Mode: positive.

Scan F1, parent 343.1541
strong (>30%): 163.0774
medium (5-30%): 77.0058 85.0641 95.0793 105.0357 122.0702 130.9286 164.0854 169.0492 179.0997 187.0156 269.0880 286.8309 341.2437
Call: Tentative composition C20H23O5+. Much of the strong signal is not assigned to this ion. It comes off at 5.8 min.

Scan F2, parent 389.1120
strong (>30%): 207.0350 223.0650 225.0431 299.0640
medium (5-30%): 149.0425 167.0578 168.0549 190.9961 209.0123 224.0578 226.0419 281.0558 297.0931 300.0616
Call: Tentative composition C20H16F3N2O3+. It comes off at 5.7 min.
Peak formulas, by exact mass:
  167.0578: C8H9NO3+•
  190.9961: C7H2F3O3+
  223.0650: C11H10FNO3+•
  225.0431: C13H7NO3+•
  281.0558: C18H8F3+
  297.0931: C18H14FO3+ (loss of C2H2F2N2)
Candidates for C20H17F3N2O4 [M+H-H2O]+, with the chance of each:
  floctafenine, O=C(OCC(O)CO)c1ccccc1Nc1ccnc2c(C(F)(F)F)cccc12: 0.24
  other: 0.76

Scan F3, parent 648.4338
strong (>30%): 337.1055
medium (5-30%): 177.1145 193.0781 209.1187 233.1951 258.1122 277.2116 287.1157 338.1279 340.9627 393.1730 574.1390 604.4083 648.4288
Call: Tentative composition C33H62NO11+. The call may need more than this one scan. It comes off at 5.9 min.

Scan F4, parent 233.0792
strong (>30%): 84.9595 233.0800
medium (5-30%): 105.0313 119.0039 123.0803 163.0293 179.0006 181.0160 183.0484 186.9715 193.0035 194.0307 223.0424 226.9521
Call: Tentative composition C11H14NaO4+. A better scan would help confirm this. Much of the strong signal is not assigned to this ion. It comes off at 5.4 min.

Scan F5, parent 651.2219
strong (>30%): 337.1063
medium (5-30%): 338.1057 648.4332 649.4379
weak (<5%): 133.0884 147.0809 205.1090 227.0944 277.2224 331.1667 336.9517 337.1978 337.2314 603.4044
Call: Tentative composition C36H36NaO10+. A better scan would help confirm this. It comes off at 5.9 min.

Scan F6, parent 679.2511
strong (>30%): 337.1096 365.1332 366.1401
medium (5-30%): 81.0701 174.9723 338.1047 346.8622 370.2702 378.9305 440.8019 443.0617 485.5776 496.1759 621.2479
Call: Fragments with one fitting formula: 81.0701 C6H9+. It comes off at 5.8 min.

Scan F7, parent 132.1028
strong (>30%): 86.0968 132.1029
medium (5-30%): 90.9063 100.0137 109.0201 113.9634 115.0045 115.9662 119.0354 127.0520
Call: C6H14NO2+; most likely C6H13NO2 as [M+H]+. No structure assigned. A better scan would help confirm this. It comes off at 6.3 min.
Peak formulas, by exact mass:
  86.0968: C5H12N+ (loss of CH2O2)
  132.1029: C6H14NO2+ precursor
Candidates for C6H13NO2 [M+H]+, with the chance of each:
  Leucine, CC(C)CC(N)C(=O)O: 0.43
  Isoleucine, CCC(C)C(N)C(=O)O: 0.05
  other: 0.52

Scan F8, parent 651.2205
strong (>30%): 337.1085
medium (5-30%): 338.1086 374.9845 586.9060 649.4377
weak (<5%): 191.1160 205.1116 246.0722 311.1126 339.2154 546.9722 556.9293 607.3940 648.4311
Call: Tentative composition C36H36NaO10+. A better scan would help confirm this. It comes off at 5.9 min.
Peak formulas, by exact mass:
  311.1126: C15H19O7+

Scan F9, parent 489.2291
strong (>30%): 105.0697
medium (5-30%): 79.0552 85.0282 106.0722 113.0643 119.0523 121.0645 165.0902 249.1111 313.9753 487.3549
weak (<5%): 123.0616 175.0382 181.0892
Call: Tentative composition C30H33O6+. Another ion of the same compound would help confirm this. It comes off at 6.4 min.
Peak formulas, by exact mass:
  79.0552: C6H7+
  85.0282: C4H5O2+
  105.0697: C8H9+
  121.0645: C8H9O+
  165.0902: C10H13O2+
  175.0382: C10H7O3+
  249.1111: C14H17O4+

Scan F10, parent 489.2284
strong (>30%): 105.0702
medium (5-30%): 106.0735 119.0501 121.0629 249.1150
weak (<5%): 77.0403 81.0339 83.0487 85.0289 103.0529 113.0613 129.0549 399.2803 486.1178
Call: Tentative composition C30H33O6+. Another ion of the same compound would help confirm this. It comes off at 6.4 min.
Peak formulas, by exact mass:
  105.0702: C8H9+
  119.0501: C8H7O+

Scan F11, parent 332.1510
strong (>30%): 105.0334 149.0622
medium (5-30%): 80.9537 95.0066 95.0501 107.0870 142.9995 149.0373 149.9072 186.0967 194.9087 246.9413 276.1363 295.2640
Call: The ion is C18H22NO5+. A better scan would help confirm this. Much of the strong signal is not assigned to this ion. It comes off at 5.5 min.

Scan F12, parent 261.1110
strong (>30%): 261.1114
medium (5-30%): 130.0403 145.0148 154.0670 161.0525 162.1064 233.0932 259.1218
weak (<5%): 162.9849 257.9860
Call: The ion is C13H18NaO4+. Another ion of the same compound would help confirm this. It comes off at 5.2 min.

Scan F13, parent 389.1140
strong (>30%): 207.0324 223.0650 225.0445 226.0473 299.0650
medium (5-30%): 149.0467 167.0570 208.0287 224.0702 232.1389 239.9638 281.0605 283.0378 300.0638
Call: Tentative composition C20H16F3N2O3+. A better scan would help confirm this. It comes off at 5.7 min.
Peak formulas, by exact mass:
  149.0467: C8H7NO2+•
  167.0570: C8H9NO3+•
  208.0287: C9H5FN2O3+•
  223.0650: C11H10FNO3+•
  225.0445: C13H6FN2O+
  281.0605: C17H10FO3+
  283.0378: C17H6F3O+
  299.0650: C13H10F3N2O3+ (loss of C7H6)

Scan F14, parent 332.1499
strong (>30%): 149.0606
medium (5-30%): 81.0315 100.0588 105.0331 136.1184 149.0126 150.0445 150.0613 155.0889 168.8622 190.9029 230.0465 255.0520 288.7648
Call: Tentative composition C18H22NO5+. It comes off at 5.5 min.
Peak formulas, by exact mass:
  105.0331: C7H5O+
  149.0606: C9H9O2+

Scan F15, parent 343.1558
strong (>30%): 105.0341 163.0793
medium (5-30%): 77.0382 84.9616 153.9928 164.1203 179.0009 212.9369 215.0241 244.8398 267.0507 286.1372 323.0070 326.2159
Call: Tentative composition C20H23O5+. Much of the strong signal is not assigned to this ion. It comes off at 5.7 min.

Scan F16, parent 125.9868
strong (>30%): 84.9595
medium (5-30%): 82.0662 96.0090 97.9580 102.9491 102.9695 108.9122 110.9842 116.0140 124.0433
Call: Reads as inorganic or metal-containing ion. A better scan would help confirm this. It comes off at 5.3 min.

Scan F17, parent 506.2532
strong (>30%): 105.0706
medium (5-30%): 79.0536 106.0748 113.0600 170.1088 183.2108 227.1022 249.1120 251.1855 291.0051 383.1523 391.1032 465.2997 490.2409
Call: C30H36NO6+; most likely C30H32O6 as [M+NH4]+. No structure assigned. A better scan would help confirm this. It comes off at 6.4 min.
Peak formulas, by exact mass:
  79.0536: C6H7+
  105.0706: C8H9+
  113.0600: C6H9O2+
  183.2108: C13H27+
  249.1120: C14H17O4+
  251.1855: C12H27O5+
Candidates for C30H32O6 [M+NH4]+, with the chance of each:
  Cc1ccc(C2OCC(C3OC(c4ccc(C)cc4)OC4COC(c5ccc(C)cc5)OC43)O2)cc1: 0.14
  other: 0.86

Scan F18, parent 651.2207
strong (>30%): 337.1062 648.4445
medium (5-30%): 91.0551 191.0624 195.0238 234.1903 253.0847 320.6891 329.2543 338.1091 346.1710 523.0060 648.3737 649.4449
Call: Tentative composition C36H36NaO10+. It comes off at 5.9 min.
Peak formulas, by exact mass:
  91.0551: C7H7+

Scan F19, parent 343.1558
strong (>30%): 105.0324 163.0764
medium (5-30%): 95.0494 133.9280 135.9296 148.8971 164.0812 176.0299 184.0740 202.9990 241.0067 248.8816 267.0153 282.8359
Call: Tentatively Di(propylene glycol) dibenzoate, CC(COCC(C)OC(=O)c1ccccc1)OC(=O)c1ccccc1 (C20H22O5, [M+H]+). A better scan would help confirm this. It comes off at 6.3 min.
Peak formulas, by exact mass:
  95.0494: C6H7O+
  105.0324: C7H5O+
  163.0764: C10H11O2+
Candidates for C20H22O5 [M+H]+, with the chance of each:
  Di(propylene glycol) dibenzoate, CC(COCC(C)OC(=O)c1ccccc1)OC(=O)c1ccccc1: 0.52
  3-(2-benzoyloxypropoxy)propyl benzoate, CC(COCCCOC(=O)c1ccccc1)OC(=O)c1ccccc1: 0.11
  2-(2-benzoyloxypropoxy)propyl benzoate, CC(COC(=O)c1ccccc1)OCC(C)OC(=O)c1ccccc1: 0.09
  3-(3-benzoyloxypropoxy)propyl benzoate, O=C(OCCCOCCCOC(=O)c1ccccc1)c1ccccc1: 0.07
  other: 0.21

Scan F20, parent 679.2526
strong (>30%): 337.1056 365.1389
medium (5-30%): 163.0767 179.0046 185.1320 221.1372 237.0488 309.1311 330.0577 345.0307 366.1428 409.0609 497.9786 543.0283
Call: Tentative composition C36H35N6O8+. A better scan would help confirm this. It comes off at 5.1 min.
Peak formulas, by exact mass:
  185.1320: C14H17+

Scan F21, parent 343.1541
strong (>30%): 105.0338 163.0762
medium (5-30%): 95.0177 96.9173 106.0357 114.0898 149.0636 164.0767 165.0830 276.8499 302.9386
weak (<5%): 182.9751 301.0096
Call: [M+H]+ of C20H22O5; a weak lead is Di(propylene glycol) dibenzoate, CC(COCC(C)OC(=O)c1ccccc1)OC(=O)c1ccccc1 or something close to it. A better scan would help confirm this. It comes off at 6.3 min.
Peak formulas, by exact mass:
  105.0338: C7H5O+
  163.0762: C10H11O2+
Candidates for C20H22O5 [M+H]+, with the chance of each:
  Di(propylene glycol) dibenzoate, CC(COCC(C)OC(=O)c1ccccc1)OC(=O)c1ccccc1: 0.36
  2-(2-benzoyloxypropoxy)propyl benzoate, CC(COC(=O)c1ccccc1)OCC(C)OC(=O)c1ccccc1: 0.21
  3-(3-benzoyloxypropoxy)propyl benzoate, O=C(OCCCOCCCOC(=O)c1ccccc1)c1ccccc1: 0.10
  other: 0.33

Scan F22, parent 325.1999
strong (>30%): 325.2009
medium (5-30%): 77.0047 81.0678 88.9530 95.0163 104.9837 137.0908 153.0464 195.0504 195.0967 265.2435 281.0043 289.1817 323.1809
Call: The ion is C16H30NaO5+. Another ion of the same compound would help confirm this. It comes off at 6.2 min.

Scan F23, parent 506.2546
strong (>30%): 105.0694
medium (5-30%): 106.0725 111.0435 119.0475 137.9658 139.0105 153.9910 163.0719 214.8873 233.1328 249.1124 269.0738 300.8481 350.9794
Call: Tentative composition C30H36NO6+. A better scan would help confirm this. Much of the strong signal is not assigned to this ion. It comes off at 6.4 min.

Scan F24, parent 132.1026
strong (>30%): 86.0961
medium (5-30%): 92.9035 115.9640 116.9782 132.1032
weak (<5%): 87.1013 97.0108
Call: C6H14NO2+; most likely C6H13NO2 as [M+H]+. No structure assigned. Class: Carboxylic acids and derivatives. A better scan would help confirm this. It comes off at 6.3 min.
Peak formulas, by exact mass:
  86.0961: C5H12N+ (loss of CH2O2)
  132.1032: C6H14NO2+ precursor
Candidates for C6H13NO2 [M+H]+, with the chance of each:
  Leucine, CC(C)CC(N)C(=O)O: 0.47
  Isoleucine, CCC(C)C(N)C(=O)O: 0.06
  other: 0.47

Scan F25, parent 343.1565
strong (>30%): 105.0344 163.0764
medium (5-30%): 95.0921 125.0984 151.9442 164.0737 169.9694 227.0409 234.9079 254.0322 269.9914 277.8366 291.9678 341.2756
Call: [M+H]+ of C20H22O5; a weak lead is Di(propylene glycol) dibenzoate, CC(COCC(C)OC(=O)c1ccccc1)OC(=O)c1ccccc1 or something close to it. It comes off at 5.8 min.
Peak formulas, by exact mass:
  105.0344: C7H5O+
  163.0764: C10H11O2+
Candidates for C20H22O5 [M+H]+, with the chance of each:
  Di(propylene glycol) dibenzoate, CC(COCC(C)OC(=O)c1ccccc1)OC(=O)c1ccccc1: 0.43
  2-(2-benzoyloxypropoxy)propyl benzoate, CC(COC(=O)c1ccccc1)OCC(C)OC(=O)c1ccccc1: 0.08
  3-(3-benzoyloxypropoxy)propyl benzoate, O=C(OCCCOCCCOC(=O)c1ccccc1)c1ccccc1: 0.03
  other: 0.46

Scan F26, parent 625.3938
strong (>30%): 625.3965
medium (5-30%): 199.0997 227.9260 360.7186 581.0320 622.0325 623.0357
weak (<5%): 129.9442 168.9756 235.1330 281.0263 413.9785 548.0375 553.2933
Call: Tentative composition C34H57O10+. The call may need more than this one scan. It comes off at 5.4 min.

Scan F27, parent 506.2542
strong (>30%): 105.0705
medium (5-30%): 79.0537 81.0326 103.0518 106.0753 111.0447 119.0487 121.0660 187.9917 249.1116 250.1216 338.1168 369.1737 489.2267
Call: [M+NH4]+ of C30H32O6; a weak lead is Cc1ccc(C2OCC(C3OC(c4ccc(C)cc4)OC4COC(c5ccc(C)cc5)OC43)O2)cc1 or something close to it. It comes off at 6.4 min.
Peak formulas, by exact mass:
  79.0537: C6H7+
  81.0326: C5H5O+
  105.0705: C8H9+
  111.0447: C6H7O2+
  119.0487: C8H7O+
  249.1116: C14H17O4+
  250.1216: C17H16NO+
  489.2267: C30H33O6+ (loss of NH3)
Candidates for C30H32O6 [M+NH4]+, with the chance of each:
  Cc1ccc(C2OCC(C3OC(c4ccc(C)cc4)OC4COC(c5ccc(C)cc5)OC43)O2)cc1: 0.18
  other: 0.82

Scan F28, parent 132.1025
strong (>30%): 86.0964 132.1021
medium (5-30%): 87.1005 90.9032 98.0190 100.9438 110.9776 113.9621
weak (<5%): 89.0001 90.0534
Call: [M+H]+ of C6H13NO2; a weak lead is Leucine, CC(C)CC(N)C(=O)O or something close to it. Class: Carboxylic acids and derivatives. A better scan would help confirm this. It comes off at 5.2 min.
Peak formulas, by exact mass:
  86.0964: C5H12N+ (loss of CH2O2)
  132.1021: C6H14NO2+ precursor
Candidates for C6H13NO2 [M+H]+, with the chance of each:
  Leucine, CC(C)CC(N)C(=O)O: 0.56
  Isoleucine, CCC(C)C(N)C(=O)O: 0.06
  other: 0.38

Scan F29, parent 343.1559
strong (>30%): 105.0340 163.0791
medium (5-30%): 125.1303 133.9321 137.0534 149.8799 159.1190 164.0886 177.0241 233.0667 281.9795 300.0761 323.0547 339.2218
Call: Tentative composition C18H25ClN2NaO+. Much of the strong signal is not assigned to this ion. It comes off at 5.2 min.

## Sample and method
Mass spectrometer: maXis
This injection: run type: blank
Data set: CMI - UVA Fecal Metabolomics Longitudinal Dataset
